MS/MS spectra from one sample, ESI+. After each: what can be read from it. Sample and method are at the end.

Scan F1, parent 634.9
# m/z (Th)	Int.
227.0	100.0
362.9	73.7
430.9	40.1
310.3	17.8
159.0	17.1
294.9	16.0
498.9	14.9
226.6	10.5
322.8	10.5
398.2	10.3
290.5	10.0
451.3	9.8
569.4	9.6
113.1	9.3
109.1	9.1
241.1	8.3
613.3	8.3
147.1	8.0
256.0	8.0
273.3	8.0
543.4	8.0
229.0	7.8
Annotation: Likely inorganic or metal-containing ion. A better scan would help confirm this. Estimated probability 0.78. Retention 10.6 min.

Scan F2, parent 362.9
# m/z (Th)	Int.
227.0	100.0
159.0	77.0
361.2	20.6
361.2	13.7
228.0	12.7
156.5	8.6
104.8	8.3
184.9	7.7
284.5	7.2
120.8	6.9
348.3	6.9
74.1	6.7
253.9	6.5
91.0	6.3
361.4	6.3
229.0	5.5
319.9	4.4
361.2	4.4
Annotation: Likely inorganic or metal-containing ion. A better scan would help confirm this. Estimated probability 0.57. Retention 10.9 min.

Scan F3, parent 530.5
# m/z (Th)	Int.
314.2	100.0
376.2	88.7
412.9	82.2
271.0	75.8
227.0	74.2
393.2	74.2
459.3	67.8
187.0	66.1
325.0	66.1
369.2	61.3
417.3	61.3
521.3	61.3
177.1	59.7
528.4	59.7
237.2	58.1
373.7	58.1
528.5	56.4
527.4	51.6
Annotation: Tentative composition C32H68NO4+. Another ion of the same compound would help confirm this. Retention 9.6 min.

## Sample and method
Species: Cyanobacteria
Mass spectrometer: maXis
Preparation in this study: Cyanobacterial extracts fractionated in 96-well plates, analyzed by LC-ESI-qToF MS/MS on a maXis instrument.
Run details: method: LC-ESI-qToF MS/MS, maXis
Dataset: Cyanobacteria
Accession: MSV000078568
